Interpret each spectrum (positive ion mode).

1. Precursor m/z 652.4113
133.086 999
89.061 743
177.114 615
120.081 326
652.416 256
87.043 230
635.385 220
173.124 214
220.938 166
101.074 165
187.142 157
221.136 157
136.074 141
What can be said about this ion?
Ion formula probably C28H62NO15+. A better scan would help confirm this. Retention time: 208 s.
Annotated peaks: 652.416: precursor; 133.086: C6H13O3+; 89.061: C4H9O2+

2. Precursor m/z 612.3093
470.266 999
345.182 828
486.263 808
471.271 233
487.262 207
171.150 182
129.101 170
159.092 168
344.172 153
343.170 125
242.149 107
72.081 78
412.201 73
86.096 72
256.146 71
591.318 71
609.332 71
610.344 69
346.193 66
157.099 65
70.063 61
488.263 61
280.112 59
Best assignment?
Low-mass fragments fit 171.150 C9H19N2O+, 159.092 C10H11N2+, 86.096 C5H12N+, 72.081 C4H10N+. Commonly read as 159.092 (tryptophan immonium), though other structures fit. No formula scored well. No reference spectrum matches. Retention time: 225 s.

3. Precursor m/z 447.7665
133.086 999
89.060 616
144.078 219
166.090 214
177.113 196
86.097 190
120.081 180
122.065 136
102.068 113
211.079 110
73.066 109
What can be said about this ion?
Low-mass fragments fit 120.081 C8H10N+, 89.060 C4H9O2+, 86.097 C5H12N+. Commonly read as 120.081 (phenylalanine immonium), 89.060 (polyethylene glycol unit), 86.097 (leucine or isoleucine immonium), though other structures fit. No formula scored well. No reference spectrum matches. Retention time: 226 s.

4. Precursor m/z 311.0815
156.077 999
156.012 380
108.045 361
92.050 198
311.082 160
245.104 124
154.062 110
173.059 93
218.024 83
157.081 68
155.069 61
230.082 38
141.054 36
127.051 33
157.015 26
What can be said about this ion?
Likely Sulfadimethoxine, COc1cc(NS(=O)(=O)c2ccc(N)cc2)nc(OC)n1 (C12H14N4O4S, [M+H]+). Class: Benzene and substituted derivatives. Retention time: 227 s.
Annotated peaks: 311.082: precursor; 245.104: C12H13N4O2+ (loss of H2O2S); 218.024: C6H8N3O4S+ (loss of C6H7N); 156.077: C6H10N3O2+; 156.012: C6H6NO2S+; 154.062: C6H8N3O2+; 108.045: C6H6NO+; 92.050: C6H6N+
Chance of each structure for C12H14N4O4S [M+H]+: 79% Sulfadimethoxine, COc1cc(NS(=O)(=O)c2ccc(N)cc2)nc(OC)n1; 9% sulphamoprine, COc1cc(OC)nc(NS(=O)(=O)c2ccc(N)cc2)n1; 5% Sulfadoxine, COc1ncnc(NS(=O)(=O)c2ccc(N)cc2)c1OC; 7% other

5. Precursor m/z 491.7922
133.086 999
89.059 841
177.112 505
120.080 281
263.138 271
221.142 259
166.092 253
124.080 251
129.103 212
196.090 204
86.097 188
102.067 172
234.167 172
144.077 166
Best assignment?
Low-mass fragments fit 144.077 C5H10N3O2+, 133.086 C6H13O3+, 129.103 C6H13N2O+, 102.067 C3H8N3O+, 86.097 C5H12N+. Commonly read as 133.086 (polyethylene glycol unit), 86.097 (leucine or isoleucine immonium), though other structures fit. No formula scored well. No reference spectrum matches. Retention time: 232 s.

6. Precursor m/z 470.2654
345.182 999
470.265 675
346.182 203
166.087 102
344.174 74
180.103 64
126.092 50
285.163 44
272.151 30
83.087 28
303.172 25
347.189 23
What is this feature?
Ion formula probably C26H36N3O5+. Possibly formed in the source. Retention time: 234 s.
Annotated peaks: 470.265: precursor; 345.182: C19H25N2O4+; 180.103: C10H14NO2+; 166.087: C9H12NO2+; 126.092: C7H12NO+

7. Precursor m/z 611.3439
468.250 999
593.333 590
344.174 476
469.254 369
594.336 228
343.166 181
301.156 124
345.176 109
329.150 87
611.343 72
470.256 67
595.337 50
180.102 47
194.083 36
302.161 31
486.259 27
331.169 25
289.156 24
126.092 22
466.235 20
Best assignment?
Likely formula C33H46N4O7 ([M+H]+, ion C33H47N4O7+). Retention time: 237 s.

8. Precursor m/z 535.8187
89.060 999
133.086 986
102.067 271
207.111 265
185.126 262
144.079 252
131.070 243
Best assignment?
Low-mass fragments fit 102.067 C3H8N3O+, 89.060 C4H9O2+. Commonly read as 89.060 (polyethylene glycol unit), though other structures fit. No formula scored well. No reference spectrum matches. Retention time: 239 s.

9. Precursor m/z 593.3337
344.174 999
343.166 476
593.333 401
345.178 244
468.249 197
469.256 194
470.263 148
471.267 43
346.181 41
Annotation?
Likely formula C33H44N4O6 ([M+H]+, ion C33H45N4O6+). Class: Tetrapyrroles and derivatives. Retention time: 245 s.
Annotated peaks: 593.333: precursor; 344.174: C19H24N2O4+•; 343.166: C19H23N2O4+
Chance of each structure for C33H44N4O6 [M+H]+: 12% CCC1=C(C)C(=O)NC1CC1=NC(=Cc2[nH]c(CC3NC(=O)C(CC)C3C)c(C)c2CCC(=O)O)C(CCC(=O)O)=C1C (in silico); 4% CCC=C(C)C(Cc1[nH]c(C=C2N=C(CC3NC(=O)C(C)=C3CC)C(C)=C2CCC(=O)O)c(CCC(=O)O)c1C)NC=O; 84% other

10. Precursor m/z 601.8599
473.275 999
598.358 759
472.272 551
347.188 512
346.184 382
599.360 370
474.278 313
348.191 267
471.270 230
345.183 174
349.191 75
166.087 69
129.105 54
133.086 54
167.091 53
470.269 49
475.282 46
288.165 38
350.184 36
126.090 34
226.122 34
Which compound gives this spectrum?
Low-mass fragments fit 166.087 C9H12NO2+, 133.086 C6H13O3+. No formula scored well. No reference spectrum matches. Retention time: 246 s.

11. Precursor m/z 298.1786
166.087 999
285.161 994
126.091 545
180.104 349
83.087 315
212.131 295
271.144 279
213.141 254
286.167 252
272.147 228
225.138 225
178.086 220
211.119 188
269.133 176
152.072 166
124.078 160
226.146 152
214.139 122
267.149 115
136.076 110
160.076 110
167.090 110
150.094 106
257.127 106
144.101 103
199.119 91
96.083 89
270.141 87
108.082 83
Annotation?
Low-mass fragments fit 166.087 C9H12NO2+, 152.072 C8H10NO2+, 136.076 C8H10NO+. No formula scored well. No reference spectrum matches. Retention time: 248 s.

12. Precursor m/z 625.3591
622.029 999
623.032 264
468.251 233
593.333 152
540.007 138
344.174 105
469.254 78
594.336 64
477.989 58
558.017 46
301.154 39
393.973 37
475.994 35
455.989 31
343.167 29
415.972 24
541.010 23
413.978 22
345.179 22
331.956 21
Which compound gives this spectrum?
Ion formula C34H49N4O7+; adduct and structure open. A better scan would help confirm this. Some main peaks are unassigned, so the spectrum may be mixed. Retention time: 252 s.

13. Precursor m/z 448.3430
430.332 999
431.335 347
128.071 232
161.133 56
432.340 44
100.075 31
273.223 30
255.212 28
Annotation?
Ion formula C27H46NO4+; adduct and structure open. Retention time: 253 s.

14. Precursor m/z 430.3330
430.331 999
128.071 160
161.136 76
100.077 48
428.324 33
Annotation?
Ion formula probably C27H44NO3+. Retention time: 254 s.
Annotated peaks: 430.331: precursor; 128.071: C6H10NO2+

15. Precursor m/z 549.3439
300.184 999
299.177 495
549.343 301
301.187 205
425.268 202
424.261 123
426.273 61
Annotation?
Likely formula C32H44N4O4 ([M+H]+, ion C32H45N4O4+). Class: Tetrapyrroles and derivatives. A better scan would help confirm this. Retention time: 271 s.
Annotated peaks: 549.343: precursor; 424.261: C25H34N3O3+; 300.184: C18H24N2O2+•; 299.177: C18H23N2O2+

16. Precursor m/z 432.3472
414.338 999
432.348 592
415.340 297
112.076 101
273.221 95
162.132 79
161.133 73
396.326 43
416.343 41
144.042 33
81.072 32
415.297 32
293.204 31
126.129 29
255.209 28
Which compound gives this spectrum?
Ion formula C27H46NO3+; adduct and structure open. A better scan would help confirm this. Retention time: 272 s.
Annotated peaks: 432.348: precursor; 414.338: C27H44NO2+ (loss of H2O); 161.133: C12H17+; 112.076: C6H10NO+

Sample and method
Organism or sample type: Homo sapiens
MS platform: maXis
Preparation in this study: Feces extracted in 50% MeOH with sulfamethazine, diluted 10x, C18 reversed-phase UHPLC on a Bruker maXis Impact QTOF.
Method: C18 RP-UHPLC, Bruker maXis Impact
Extract: 50% methanol
Treatment: with buffer
Clinical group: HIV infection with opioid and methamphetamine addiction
Material: feces
Study: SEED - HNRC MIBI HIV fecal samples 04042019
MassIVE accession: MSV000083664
